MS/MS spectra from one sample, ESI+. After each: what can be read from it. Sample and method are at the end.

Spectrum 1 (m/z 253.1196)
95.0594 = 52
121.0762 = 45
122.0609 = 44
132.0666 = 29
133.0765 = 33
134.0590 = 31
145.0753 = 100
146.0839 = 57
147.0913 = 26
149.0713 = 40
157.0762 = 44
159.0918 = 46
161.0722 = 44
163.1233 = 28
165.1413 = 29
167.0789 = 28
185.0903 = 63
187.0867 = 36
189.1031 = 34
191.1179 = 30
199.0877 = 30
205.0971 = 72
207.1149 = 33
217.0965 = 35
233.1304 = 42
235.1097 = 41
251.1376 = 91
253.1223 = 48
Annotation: Mass differences fit H2O to 235.1097, CH2O2 to 207.1149, CH2O2 + H2O to 189.1031, C5H8O4 to 121.0762. Ion C12H17N2O4+, likely [M+H]+ of C12H16N2O4; structure open. A better scan would help confirm this. tR 0.8 min.
Chance of each structure for C12H16N2O4 [M+H]+: 1-(6-methyl-1H-benzimidazol-2-yl)butane-1,2,3,4-tetrol, Cc1ccc2nc(C(O)C(O)C(O)CO)[nH]c2c1: 10%; 3-ethyl-2,5-pyrazinedipropanoic acid, CCc1nc(CCC(=O)O)cnc1CCC(=O)O: 4%; none of these: 86%

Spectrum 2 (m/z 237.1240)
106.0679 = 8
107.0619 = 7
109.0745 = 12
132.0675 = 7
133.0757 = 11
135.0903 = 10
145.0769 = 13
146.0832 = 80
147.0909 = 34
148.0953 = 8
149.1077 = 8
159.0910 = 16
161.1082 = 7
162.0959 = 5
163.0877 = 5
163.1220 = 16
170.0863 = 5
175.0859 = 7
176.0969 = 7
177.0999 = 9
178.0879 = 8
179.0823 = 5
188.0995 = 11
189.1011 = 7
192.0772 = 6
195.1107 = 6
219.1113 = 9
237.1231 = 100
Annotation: Ion C12H17N2O3+, likely [M+H]+ of C12H16N2O3; structure open. tR 0.9 min.

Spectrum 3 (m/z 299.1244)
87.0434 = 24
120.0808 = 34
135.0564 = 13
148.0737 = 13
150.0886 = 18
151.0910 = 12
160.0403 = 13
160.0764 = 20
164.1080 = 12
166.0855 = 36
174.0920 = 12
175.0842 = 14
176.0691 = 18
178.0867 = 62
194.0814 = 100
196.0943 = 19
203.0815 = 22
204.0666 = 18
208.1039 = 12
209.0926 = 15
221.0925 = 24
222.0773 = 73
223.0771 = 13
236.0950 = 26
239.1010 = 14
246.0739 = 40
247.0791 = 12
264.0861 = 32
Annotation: Mass differences fit H2O + NH3 to 264.0861. Best ion formula, uncertain: C13H19N2O6+. tR 1.0 min.

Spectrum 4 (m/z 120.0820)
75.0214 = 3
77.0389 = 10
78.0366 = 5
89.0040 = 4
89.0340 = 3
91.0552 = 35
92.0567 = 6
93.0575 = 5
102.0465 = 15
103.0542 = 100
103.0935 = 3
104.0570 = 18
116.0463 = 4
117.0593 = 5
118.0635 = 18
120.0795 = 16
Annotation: Fragments with one fitting formula: 103.0542 C8H7+, 91.0552 C7H7+, 77.0389 C6H5+. Often a marker: 91.0552 (benzyl or tropylium); isomers are possible. tR 1.0 min.

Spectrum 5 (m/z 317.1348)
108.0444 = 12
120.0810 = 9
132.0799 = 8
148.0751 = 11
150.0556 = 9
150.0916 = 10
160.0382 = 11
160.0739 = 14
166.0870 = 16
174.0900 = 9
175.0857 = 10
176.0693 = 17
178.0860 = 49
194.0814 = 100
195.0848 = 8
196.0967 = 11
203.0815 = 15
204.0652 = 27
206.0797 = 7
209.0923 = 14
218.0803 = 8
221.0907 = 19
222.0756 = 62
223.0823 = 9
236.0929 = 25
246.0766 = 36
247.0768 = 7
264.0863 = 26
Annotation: Best ion formula, uncertain: C13H21N2O7+. tR 1.0 min.

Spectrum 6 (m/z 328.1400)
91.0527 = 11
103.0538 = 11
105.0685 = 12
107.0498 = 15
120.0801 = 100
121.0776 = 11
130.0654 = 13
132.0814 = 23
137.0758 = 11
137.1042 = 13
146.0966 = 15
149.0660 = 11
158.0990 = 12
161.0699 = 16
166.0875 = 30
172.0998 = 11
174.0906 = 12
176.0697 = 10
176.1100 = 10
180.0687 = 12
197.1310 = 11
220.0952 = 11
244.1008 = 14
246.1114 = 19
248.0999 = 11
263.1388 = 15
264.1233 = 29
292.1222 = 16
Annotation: Mass differences fit CH2O2 + H2O to 264.1233, C6H10O5 to 166.0875. Ion C15H22NO7+, likely [M+H]+ of C15H21NO7; structure open. tR 1.1 min.
Chance of each structure for C15H21NO7 [M+H]+: O=CC(NC(Cc1ccccc1)C(=O)O)C(O)C(O)C(O)CO: 11%; none of these: 89%

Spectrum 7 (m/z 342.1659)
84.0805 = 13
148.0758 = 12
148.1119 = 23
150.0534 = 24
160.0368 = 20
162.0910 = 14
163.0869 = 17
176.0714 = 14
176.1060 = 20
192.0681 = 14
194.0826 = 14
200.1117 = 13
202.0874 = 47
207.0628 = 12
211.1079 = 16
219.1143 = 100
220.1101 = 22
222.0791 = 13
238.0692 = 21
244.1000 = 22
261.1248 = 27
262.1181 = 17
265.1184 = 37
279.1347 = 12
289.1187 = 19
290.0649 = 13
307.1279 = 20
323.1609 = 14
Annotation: Mass differences fit H2O + NH3 to 307.1279. Best ion formula, uncertain: C15H24N3O6+. tR 1.1 min.

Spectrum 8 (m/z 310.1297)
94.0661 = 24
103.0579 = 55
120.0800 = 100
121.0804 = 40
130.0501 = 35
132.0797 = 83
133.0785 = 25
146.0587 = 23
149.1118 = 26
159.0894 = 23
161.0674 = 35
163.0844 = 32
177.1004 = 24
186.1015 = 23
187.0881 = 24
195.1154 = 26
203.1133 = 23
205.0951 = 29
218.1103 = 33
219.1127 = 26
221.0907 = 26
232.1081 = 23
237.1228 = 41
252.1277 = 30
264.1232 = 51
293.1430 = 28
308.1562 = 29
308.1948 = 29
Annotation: Mass differences fit CH2O2 to 264.1232. Best ion formula, uncertain: C15H20NO6+. Another ion of the same compound would help confirm this. tR 1.1 min.

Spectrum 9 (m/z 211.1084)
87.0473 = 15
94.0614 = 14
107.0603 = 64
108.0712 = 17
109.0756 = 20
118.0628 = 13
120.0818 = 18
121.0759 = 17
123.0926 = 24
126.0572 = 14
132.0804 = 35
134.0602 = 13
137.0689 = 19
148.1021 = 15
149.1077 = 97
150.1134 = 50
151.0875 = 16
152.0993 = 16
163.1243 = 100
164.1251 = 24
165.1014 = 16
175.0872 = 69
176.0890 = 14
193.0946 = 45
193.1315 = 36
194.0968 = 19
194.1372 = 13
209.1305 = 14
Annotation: Mass differences fit 2 H2O to 175.0872, C2H4O2 to 151.0875. Ion C10H15N2O3+, likely [M+H]+ of C10H14N2O3; structure open. tR 1.1 min.

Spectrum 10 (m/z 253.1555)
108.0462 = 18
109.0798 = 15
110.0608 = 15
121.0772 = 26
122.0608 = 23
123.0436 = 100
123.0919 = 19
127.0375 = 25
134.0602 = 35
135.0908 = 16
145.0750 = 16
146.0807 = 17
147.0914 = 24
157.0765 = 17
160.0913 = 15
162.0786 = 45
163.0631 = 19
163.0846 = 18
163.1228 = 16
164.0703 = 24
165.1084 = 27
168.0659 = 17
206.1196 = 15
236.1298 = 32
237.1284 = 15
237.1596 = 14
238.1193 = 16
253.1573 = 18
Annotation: Mass differences fit NH3 to 236.1298. Ion C13H21N2O3+, likely [M+H]+ of C13H20N2O3; structure open. A better scan would help confirm this. tR 1.1 min.
Chance of each structure for C13H20N2O3 [M+H]+: N-(4-aminobutyl)-3-(3,4-dihydroxyphenyl)propanimidic acid, NCCCCNC(=O)CCc1ccc(O)c(O)c1: 45%; none of these: 55%

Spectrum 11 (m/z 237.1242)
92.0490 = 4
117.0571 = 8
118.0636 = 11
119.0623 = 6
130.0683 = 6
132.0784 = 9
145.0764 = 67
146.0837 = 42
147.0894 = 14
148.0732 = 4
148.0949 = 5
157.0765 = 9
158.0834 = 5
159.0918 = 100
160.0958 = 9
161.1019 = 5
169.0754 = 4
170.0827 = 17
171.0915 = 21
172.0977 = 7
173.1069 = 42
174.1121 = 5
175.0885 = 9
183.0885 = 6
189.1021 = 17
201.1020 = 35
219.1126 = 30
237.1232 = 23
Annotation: Mass differences fit H2O to 219.1126, 2 H2O to 201.1020, CH2O2 + H2O to 173.1069. Ion C12H17N2O3+, likely [M+H]+ of C12H16N2O3; structure open. tR 1.2 min.

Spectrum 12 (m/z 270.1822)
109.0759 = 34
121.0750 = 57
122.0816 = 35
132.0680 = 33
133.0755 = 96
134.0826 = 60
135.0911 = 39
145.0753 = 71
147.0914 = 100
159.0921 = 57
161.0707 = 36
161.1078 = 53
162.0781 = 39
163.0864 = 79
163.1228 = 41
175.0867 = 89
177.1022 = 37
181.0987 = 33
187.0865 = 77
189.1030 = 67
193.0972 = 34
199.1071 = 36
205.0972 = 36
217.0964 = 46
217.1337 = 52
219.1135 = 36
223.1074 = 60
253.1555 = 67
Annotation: Mass differences fit NH3 to 253.1555. Fragments with one fitting formula: 135.0911 C8H11N2+, 122.0816 C4H12NO3+, 109.0759 C6H9N2+. Tentative formulas, best first: C13H24N3O3+ 0.80. If right, neutral C13H23N3O3, [M+H]+. tR 1.2 min.

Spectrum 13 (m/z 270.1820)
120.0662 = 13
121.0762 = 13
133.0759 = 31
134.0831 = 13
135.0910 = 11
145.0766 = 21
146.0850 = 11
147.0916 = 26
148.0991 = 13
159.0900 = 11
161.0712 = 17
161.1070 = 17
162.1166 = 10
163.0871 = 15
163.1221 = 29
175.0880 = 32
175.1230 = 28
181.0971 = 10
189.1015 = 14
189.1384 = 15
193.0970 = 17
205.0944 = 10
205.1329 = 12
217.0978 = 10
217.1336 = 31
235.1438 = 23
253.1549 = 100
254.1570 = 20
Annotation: Mass differences fit NH3 to 253.1549, H2O + NH3 to 235.1438. Best ion formula, uncertain: C13H24N3O3+. tR 1.3 min.

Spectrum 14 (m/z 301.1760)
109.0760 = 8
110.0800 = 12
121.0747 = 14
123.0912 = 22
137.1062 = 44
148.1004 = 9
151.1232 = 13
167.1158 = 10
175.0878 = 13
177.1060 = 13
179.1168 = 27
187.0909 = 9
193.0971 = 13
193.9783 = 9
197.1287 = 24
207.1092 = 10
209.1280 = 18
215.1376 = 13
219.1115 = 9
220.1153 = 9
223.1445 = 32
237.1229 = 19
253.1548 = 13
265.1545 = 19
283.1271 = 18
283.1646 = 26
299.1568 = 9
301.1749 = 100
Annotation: Mass differences fit H2O to 283.1646, 2 H2O to 265.1545. Fragments with one fitting formula: 151.1232 C9H15N2+, 123.0912 C7H11N2+, 109.0760 C6H9N2+. Tentative formulas, best first: C14H25N2O5+ 0.87. If right, neutral C14H24N2O5, [M+H]+. tR 1.3 min.

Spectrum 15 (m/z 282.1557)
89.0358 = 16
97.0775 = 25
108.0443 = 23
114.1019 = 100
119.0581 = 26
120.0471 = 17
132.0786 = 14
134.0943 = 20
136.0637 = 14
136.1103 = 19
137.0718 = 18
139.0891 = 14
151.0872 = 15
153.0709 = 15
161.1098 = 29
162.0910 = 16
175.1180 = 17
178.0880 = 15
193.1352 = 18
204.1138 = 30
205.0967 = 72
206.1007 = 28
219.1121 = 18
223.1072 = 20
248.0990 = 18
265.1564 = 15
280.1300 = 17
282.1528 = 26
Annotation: Fragments with one fitting formula: 114.1019 C5H12N3+. Tentative formulas, best first: C12H20N5O3+ 0.10. tR 1.3 min.

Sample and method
Species: Solanum tuberosum
Instrument: maXis Impact
Run details: treatment: Fries; method: C18 reversed-phase, positive polarity, maXis Impact; strain: All Red; material: potato tuber; flesh color: Red
Title: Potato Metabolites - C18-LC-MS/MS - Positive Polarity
